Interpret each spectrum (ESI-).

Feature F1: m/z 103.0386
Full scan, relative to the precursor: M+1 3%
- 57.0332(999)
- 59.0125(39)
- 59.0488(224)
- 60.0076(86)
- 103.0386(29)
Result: Neutral losses: CO2 to 59.0488, CH2O2 to 57.0332. No confident formula. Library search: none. RT 2.1 min. CE 35.

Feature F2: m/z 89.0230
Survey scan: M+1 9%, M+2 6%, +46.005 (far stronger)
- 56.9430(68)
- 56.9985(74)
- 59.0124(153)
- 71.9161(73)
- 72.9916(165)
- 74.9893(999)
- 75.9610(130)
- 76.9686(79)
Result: Neutral losses: CH2O to 59.0124. By mass alone: 56.9985 C2HO2-. No confident formula. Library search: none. RT 6.6 min. CE 35.

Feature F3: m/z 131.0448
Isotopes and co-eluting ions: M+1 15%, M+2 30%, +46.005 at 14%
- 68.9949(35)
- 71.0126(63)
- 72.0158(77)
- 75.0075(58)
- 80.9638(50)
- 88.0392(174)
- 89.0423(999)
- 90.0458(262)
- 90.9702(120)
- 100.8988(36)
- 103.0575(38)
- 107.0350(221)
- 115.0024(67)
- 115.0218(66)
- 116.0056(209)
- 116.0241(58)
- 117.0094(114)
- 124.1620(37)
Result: Neutral losses: HNCO to 88.0392. No confident formula. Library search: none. RT 7.9 min. CE 35.

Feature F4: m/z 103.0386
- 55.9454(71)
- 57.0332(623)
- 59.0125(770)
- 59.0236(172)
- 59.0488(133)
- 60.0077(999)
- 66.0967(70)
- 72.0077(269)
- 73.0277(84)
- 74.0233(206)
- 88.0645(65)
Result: Neutral losses: CH2O2 to 57.0332. No confident formula. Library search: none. The spectrum may be mixed. RT 8.3 min. CE 35.

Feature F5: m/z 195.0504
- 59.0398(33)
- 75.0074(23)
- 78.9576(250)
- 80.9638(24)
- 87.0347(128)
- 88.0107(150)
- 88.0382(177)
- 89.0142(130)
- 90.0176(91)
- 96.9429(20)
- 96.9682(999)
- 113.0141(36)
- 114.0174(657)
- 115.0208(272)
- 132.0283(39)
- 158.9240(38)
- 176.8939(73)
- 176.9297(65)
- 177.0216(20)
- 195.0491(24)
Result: Best ion formula, uncertain: C6H11O7-. A better scan would help confirm this. Some main peaks are unassigned, so the spectrum may be mixed. The spectrum may be mixed. RT 11.0 min. CE 35.

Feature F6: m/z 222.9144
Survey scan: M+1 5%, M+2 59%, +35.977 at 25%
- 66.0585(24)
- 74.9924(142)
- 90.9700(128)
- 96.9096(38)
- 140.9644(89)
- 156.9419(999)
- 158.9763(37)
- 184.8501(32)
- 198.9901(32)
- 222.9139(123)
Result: Reads as inorganic or metal-containing ion. Estimated probability 0.80. RT 13.8 min. CE 35.

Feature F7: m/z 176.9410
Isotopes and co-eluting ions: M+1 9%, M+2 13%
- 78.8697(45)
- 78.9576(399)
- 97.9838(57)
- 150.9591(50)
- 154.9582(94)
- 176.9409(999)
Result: Reads as inorganic or metal-containing ion. Estimated probability 0.65. RT 14.0 min. CE 35.

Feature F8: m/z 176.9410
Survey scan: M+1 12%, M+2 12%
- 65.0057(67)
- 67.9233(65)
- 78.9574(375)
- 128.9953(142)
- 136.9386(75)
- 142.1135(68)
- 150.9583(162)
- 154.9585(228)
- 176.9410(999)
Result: Reads as inorganic or metal-containing ion. Estimated probability 0.80. RT 15.4 min. CE 35.

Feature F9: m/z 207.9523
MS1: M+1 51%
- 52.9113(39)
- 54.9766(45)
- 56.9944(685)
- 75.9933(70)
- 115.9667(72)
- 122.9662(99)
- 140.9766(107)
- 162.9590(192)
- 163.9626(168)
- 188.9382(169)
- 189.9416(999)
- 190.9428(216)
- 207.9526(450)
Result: Reads as inorganic or metal-containing ion. Estimated probability 0.80. RT 16.5 min. CE 35.

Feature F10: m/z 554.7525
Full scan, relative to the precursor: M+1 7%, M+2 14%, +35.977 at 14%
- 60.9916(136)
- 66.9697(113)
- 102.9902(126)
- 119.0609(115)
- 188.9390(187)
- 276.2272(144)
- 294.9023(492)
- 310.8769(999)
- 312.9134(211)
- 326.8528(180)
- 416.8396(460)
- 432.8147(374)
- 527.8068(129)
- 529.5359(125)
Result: Reads as inorganic or metal-containing ion. Estimated probability 0.80. RT 17.4 min. CE 35.

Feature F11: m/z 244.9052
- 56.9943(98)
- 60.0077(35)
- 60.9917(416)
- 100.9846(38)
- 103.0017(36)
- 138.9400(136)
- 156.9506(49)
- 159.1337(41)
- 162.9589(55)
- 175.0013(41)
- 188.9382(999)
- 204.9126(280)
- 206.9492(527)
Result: Reads as inorganic or metal-containing ion. Estimated probability 0.80. RT 17.7 min. CE 35.

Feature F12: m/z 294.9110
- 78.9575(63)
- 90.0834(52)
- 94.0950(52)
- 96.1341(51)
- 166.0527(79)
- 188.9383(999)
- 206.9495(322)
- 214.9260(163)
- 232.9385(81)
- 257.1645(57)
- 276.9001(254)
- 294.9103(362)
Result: Reads as inorganic or metal-containing ion. Estimated probability 0.80. The spectrum may be mixed. RT 18.5 min. CE 35.

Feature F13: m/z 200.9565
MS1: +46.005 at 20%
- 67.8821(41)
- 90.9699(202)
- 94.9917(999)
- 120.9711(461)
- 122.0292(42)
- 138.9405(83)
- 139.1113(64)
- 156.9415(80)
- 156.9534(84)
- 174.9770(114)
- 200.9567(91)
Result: Reads as inorganic or metal-containing ion. Estimated probability 0.80. RT 19.4 min. CE 35.

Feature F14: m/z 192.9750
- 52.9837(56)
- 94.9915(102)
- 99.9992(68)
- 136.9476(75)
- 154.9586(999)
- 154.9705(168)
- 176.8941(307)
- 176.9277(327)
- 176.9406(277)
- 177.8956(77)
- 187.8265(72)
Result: Reads as inorganic or metal-containing ion. Estimated probability 0.65. The spectrum may be mixed. RT 21.2 min. CE 35.

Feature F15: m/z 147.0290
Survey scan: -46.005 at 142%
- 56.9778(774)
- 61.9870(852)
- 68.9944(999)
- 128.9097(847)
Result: Reads as inorganic or metal-containing ion. Estimated probability 0.65. RT 27.2 min. CE 35.

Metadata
Organism or sample type: Mus musculus
Instrument: Thermo Q Exactive Orbitrap
Sample: time: embryonic day 10; material: fetal brain; treatment: 13C-glucose infusion of dam for 3 hours; health: normal pregnancy (euglycemic); genotype: wild type dam
Project: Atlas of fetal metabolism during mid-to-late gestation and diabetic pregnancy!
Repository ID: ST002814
